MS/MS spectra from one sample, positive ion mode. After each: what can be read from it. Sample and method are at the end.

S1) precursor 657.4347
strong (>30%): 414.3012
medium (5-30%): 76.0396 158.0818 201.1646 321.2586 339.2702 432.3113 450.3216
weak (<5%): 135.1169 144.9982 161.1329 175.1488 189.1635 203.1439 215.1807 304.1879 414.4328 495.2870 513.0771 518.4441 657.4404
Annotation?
Low-mass fragments fit 158.0818 C7H12NO3+, 76.0396 C2H6NO2+. No confident formula. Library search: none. Observed at 7.0 min. Energy setting: 30.

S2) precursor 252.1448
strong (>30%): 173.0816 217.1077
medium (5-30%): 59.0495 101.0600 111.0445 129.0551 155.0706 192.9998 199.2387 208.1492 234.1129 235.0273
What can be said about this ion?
Tentatively 6-[2-(2-hydroxyethoxy)ethoxy]-6-oxohexanoic acid, O=C(O)CCCCC(=O)OCCOCCO (C10H18O6, [M+NH4]+). Observed at 1.5 min. Energy setting: 30.
Ranked candidates for C10H18O6 [M+NH4]+: 6-[2-(2-hydroxyethoxy)ethoxy]-6-oxohexanoic acid, O=C(O)CCCCC(=O)OCCOCCO: 61% | bis(2-hydroxyethyl) hexanedioate, O=C(CCCCC(=O)OCCO)OCCO: 15% | not listed: 24%
Assigned peaks: 217.1077: C10H17O5+ | 173.0816: C8H13O4+ | 155.0706: C8H11O3+ | 129.0551: C6H9O3+ | 111.0445: C6H7O2+ | 101.0600: C5H9O2+ | 59.0495: C3H7O+

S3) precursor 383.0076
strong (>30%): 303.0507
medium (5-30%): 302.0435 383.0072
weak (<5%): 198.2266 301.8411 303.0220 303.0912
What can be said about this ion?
Ion C15H11O10S+, likely [M+H]+ of C15H10O10S; structure open. Observed at 1.3 min. Energy setting: 30.
Ranked candidates for C15H10O10S [M+H]+: Quercetin 3-O-sulfate, O=c1c(OS(=O)(=O)O)c(-c2ccc(O)c(O)c2)oc2cc(O)cc(O)c12: 46% | quercetin 3'-sulfate, O=c1c(O)c(-c2ccc(O)c(OS(=O)(=O)O)c2)oc2cc(O)cc(O)c12: 6% | Quercetin 7-O-sulfate, O=c1c(O)c(-c2ccc(O)c(O)c2)oc2cc(OS(=O)(=O)O)cc(O)c12: 5% | not listed: 43%
Assigned peaks: 383.0072: C15H11O10S+ precursor | 303.0507: C15H11O7+

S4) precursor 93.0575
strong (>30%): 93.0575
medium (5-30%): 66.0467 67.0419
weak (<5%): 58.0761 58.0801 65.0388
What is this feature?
Mass differences fit HCN to 66.0467. Low-mass fragments fit 65.0388 C5H5+. No confident formula. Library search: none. Observed at 4.8 min. Energy setting: 30.

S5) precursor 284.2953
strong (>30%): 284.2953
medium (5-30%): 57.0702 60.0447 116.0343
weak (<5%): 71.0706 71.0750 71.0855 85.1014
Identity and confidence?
Ion C18H38NO+, likely [M+H]+ of C18H37NO; structure open. Observed at 1.0 min. Energy setting: 30.
Ranked candidates for C18H37NO [M+H]+: N-hexadecylacetamide, CCCCCCCCCCCCCCCCNC(C)=O: 40% | not listed: 60%
Assigned peaks: 284.2953: C18H38NO+ precursor | 85.1014: C6H13+ | 71.0855: C5H11+ | 60.0447: C2H6NO+ | 57.0702: C4H9+

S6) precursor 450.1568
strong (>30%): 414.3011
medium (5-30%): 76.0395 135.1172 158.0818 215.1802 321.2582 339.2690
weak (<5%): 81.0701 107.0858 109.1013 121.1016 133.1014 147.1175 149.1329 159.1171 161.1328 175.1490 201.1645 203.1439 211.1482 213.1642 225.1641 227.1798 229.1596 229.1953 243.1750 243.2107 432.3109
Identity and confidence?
Low-mass fragments fit 158.0818 C7H12NO3+, 135.1172 C10H15+, 76.0395 C2H6NO2+. No confident formula. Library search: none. The spectrum may be mixed. Observed at 5.0 min. Energy setting: 30.

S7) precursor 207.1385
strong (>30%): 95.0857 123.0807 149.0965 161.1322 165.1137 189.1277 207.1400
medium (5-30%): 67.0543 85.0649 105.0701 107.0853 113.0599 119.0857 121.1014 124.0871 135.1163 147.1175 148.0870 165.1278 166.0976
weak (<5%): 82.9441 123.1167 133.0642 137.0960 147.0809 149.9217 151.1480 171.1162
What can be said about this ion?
Mass differences fit H2O to 189.1277, C2H2O to 165.1278, CH2O2 to 161.1322, C2H4O2 to 147.1175. Candidate ion formulas, none certain: C13H19O2+ (score 0.95, explains 73%). Under C13H19O2+: assigned ions: 189.1277 C13H17O+, 165.1278 C11H17O+, 161.1322 C12H17+, 151.1480 C11H19+, 149.0965 C10H13O+, 147.1175 C11H15+, 135.1163 C10H15+, 123.0807 C8H11O+, 121.1014 C9H13+, 119.0857 C9H11+, 113.0599 C6H9O2+, 107.0853 C8H11+, 105.0701 C8H9+, 95.0857 C7H11+, 85.0649 C5H9O+, 67.0543 C5H7+. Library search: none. Observed at 6.5 min. Energy setting: 30.

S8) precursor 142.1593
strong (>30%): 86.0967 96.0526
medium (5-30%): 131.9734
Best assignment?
Composition C9H20N+; not identified further. Some main peaks are unassigned, so the spectrum may be mixed. Observed at 4.8 min. Energy setting: 30.

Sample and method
MS platform: Thermo Q Exactive Plus Orbitrap
Run type: pooled QC
Method: HILIC, positive mode
This injection: material: Jejunum
Study: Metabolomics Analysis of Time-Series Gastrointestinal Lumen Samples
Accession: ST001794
